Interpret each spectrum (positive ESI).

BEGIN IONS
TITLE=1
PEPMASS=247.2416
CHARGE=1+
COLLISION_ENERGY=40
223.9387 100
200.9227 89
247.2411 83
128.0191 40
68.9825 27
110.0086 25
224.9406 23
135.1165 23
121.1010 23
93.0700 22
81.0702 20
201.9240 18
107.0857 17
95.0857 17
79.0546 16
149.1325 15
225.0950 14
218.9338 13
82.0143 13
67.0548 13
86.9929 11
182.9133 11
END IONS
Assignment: Ion formula probably C18H31+. May be an in-source fragment. Some main peaks are unassigned, so the spectrum may be mixed. The spectrum may be mixed. Retention 449 s.

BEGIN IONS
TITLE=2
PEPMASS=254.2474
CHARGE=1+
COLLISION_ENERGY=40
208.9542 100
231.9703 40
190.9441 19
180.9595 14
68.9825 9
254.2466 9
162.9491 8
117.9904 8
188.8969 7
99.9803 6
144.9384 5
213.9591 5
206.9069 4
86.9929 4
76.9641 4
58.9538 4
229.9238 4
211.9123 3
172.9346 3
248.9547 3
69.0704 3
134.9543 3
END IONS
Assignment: Ion formula C16H32NO+; adduct and structure open. A better scan would help confirm this. Some main peaks are unassigned, so the spectrum may be mixed. The spectrum may be mixed. Retention 449 s.

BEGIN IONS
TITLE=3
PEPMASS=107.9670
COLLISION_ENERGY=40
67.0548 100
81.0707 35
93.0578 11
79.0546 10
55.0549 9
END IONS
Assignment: Formula: undetermined. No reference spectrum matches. Retention 447 s.

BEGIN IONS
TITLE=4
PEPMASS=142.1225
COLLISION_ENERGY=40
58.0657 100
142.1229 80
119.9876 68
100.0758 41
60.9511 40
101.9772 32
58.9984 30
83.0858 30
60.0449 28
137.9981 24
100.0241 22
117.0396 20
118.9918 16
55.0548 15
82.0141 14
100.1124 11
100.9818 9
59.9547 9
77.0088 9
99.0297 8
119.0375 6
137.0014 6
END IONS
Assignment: Ion formula C8H16NO+; adduct and structure open. A better scan would help confirm this. The spectrum may be mixed. Retention 448 s.

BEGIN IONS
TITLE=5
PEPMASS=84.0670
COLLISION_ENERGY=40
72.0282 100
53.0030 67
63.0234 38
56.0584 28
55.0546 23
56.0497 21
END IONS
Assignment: Small ions: 56.0497 C3H6N+, 55.0546 C4H7+. Formula: undetermined. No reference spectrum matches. The spectrum may be mixed. Retention 448 s.

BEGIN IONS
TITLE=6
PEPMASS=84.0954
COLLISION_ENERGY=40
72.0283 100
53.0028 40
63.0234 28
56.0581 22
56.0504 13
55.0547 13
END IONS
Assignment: Small ions: 55.0547 C4H7+. Formula: undetermined. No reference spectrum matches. The spectrum may be mixed. Retention 449 s.

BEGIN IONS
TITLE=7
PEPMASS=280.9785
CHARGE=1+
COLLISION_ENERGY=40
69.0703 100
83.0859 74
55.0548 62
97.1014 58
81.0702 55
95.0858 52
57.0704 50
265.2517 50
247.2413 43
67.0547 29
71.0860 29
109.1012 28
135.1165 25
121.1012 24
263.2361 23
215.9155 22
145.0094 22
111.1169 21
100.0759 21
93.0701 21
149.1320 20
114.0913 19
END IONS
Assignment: Small ions: 71.0860 C5H11+, 69.0703 C5H9+, 67.0547 C5H7+, 57.0704 C4H9+, 55.0548 C4H7+. Formula: undetermined. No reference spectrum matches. The spectrum may be mixed. Retention 451 s.

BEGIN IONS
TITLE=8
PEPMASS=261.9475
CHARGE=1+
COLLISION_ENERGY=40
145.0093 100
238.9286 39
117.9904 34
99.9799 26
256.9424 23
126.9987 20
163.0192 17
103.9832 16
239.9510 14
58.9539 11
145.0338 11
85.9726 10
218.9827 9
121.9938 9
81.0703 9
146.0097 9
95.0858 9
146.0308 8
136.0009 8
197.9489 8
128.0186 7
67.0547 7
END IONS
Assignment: Formula: undetermined. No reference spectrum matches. Retention 452 s.

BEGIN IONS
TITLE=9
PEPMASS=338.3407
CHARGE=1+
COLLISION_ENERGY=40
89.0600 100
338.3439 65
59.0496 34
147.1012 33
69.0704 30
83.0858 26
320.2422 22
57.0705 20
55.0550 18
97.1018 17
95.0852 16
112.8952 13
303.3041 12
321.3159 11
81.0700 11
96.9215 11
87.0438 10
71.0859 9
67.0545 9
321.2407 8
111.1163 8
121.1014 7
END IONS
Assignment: Ion formula C22H44NO+; adduct and structure open. Confidence 0.94. Retention 447 s.
Peaks: 55.0550 C4H7+ | 57.0705 C4H9+ | 59.0496 C3H7O+ | 67.0545 C5H7+ | 69.0704 C5H9+ | 71.0859 C5H11+ | 81.0700 C6H9+ | 83.0858 C6H11+ | 95.0852 C7H11+ | 97.1018 C7H13+ | 111.1163 C8H15+ | 121.1014 C9H13+ | 303.3041 C22H39+ (loss of H2O + NH3) | 321.3159 C22H41O+ (loss of NH3) | 338.3439 C22H44NO+ precursor

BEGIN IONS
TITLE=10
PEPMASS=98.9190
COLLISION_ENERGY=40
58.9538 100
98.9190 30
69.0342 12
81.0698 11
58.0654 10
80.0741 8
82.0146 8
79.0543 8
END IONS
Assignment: Formula: undetermined. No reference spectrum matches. Retention 448 s.

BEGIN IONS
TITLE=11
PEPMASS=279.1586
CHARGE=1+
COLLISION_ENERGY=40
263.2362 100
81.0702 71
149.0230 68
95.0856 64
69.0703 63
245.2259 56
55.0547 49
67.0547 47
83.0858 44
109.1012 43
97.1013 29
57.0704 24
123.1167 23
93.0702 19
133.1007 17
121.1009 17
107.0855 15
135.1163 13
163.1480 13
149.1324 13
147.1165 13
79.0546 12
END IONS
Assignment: Ion C16H23O4+, likely [M+H]+ of C16H22O4; structure open. Class: Benzene and substituted derivatives. Confidence 0.98. Retention 447 s.
Ranked candidates for C16H22O4 [M+H]+: Dibutyl phthalate, CCCCOC(=O)c1ccccc1C(=O)OCCCC: 30% | Diisobutyl phthalate, CC(C)COC(=O)c1ccccc1C(=O)OCC(C)C: 11% | other: 59%
Peaks: 55.0547 C4H7+ | 57.0704 C4H9+ | 67.0547 C5H7+ | 69.0703 C5H9+ | 79.0546 C6H7+ | 81.0702 C6H9+ (loss of C10H14O4) | 83.0858 C6H11+ (loss of C10H12O4) | 93.0702 C7H9+ (loss of C9H14O4) | 95.0856 C7H11+ (loss of C9H12O4) | 97.1013 C7H13+ (loss of C9H10O4) | 107.0855 C8H11+ (loss of C8H12O4) | 109.1012 C8H13+ (loss of C8H10O4) | 121.1009 C9H13+ (loss of C7H10O4) | 123.1167 C9H15+ (loss of C7H8O4) | 133.1007 C10H13+ (loss of C6H10O4) | 135.1163 C10H15+ (loss of C6H8O4) | 147.1165 C11H15+ (loss of C5H8O4) | 149.0230 C8H5O3+ (loss of C8H18O) | 149.1324 C11H17+ (loss of C5H6O4) | 163.1480 C12H19+ (loss of C4H4O4)

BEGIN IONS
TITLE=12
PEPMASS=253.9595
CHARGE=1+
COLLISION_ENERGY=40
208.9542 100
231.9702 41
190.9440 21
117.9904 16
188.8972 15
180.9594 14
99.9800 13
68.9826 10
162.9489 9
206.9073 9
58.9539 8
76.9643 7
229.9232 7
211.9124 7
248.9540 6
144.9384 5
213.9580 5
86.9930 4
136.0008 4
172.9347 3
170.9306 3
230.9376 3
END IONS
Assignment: Likely inorganic or metal-containing ion. Confidence 0.80. Retention 452 s.

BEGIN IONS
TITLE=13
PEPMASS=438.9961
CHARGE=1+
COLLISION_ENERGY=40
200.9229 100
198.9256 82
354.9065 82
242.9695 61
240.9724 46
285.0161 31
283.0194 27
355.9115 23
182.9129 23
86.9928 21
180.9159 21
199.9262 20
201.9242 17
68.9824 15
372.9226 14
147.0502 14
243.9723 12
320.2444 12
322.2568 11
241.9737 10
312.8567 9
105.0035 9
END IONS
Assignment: Likely inorganic or metal-containing ion. Confidence 0.80. Retention 452 s.

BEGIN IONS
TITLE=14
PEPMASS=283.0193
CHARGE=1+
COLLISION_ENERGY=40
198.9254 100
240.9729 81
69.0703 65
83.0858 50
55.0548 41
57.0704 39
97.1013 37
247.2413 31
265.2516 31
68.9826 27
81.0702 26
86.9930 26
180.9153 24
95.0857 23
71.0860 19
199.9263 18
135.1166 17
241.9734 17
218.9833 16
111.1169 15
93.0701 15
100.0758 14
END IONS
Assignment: Precursor loses C3H6 to 240.9729. Small ions: 81.0702 C6H9+, 71.0860 C5H11+, 69.0703 C5H9+, 57.0704 C4H9+, 55.0548 C4H7+. Formula: undetermined. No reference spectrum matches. The spectrum may be mixed. Retention 451 s.

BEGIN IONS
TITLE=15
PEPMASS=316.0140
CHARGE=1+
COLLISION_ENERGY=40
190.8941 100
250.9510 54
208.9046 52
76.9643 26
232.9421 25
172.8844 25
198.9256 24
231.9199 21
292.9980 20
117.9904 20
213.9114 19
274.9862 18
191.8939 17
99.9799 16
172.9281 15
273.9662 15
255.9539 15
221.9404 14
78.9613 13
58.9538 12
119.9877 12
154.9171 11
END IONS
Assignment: Likely inorganic or metal-containing ion. Confidence 0.80. Retention 452 s.

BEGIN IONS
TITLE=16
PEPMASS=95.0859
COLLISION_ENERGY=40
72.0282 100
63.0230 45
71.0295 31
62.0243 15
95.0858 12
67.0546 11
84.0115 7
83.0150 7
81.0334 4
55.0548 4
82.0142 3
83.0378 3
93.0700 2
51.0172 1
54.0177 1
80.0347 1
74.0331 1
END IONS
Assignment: Small ions: 67.0546 C5H7+. Formula: undetermined. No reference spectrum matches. The spectrum may be mixed. Retention 448 s.

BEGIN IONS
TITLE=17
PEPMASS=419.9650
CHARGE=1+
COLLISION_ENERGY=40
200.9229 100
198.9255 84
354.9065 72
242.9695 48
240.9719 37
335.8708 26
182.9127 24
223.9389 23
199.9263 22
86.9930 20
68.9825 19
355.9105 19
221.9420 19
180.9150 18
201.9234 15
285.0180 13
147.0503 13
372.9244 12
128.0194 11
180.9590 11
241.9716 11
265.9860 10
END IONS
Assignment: Likely inorganic or metal-containing ion. Confidence 0.80. Retention 452 s.

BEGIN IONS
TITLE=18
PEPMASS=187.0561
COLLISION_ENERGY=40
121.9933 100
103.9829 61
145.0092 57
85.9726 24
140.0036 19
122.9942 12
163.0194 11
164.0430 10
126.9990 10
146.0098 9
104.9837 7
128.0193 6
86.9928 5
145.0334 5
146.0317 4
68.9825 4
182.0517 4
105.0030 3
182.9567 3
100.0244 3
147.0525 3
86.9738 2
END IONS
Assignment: Likely magnesium adduct ion: MgC5H11N2O4+. Confidence 0.62. Retention 452 s.

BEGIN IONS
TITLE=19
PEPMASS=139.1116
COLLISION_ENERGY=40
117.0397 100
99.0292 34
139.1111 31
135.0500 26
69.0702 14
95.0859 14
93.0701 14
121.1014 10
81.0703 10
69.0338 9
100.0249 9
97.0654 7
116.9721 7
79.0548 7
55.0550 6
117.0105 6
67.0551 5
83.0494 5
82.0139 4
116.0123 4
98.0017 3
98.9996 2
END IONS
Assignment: Ion formula C9H15O+; adduct and structure open. Some main peaks are unassigned, so the spectrum may be mixed. Retention 448 s.

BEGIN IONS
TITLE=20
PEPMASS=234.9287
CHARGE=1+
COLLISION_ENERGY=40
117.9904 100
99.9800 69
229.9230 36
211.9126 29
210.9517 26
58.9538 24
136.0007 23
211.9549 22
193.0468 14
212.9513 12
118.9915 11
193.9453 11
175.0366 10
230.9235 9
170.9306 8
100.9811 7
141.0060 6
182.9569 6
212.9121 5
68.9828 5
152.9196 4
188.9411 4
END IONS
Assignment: Likely inorganic or metal-containing ion. Confidence 0.80. Retention 452 s.

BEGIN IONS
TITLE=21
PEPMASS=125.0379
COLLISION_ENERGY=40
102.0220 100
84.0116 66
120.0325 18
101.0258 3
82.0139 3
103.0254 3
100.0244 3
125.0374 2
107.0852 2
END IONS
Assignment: Likely calcium adduct ion: CaC4H9N2+. Confidence 0.61. Retention 451 s.

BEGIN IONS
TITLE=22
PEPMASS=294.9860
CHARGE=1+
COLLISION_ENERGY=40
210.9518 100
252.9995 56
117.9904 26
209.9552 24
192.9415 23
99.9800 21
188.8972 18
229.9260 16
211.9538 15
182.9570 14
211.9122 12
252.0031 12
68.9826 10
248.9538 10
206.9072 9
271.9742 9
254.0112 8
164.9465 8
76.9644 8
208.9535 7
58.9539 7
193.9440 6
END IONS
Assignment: Likely inorganic or metal-containing ion. Confidence 0.80. The spectrum may be mixed. Retention 452 s.

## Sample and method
Organism or sample type: Homo sapiens
Instrument: Thermo Orbitrap Exploris 120
Preparation in this study: 10 uL whole blood extracted with 90 uL cold 5:3:2 methanol:acetonitrile:water, vortexed, centrifuged; positive mode dried and resuspended in 0.1% formic acid. C18 reversed phase LC, Orbitrap full MS 65-975 m/z, 120,000 resolution.
Material: whole blood
Method: positive ion mode, C18
Sample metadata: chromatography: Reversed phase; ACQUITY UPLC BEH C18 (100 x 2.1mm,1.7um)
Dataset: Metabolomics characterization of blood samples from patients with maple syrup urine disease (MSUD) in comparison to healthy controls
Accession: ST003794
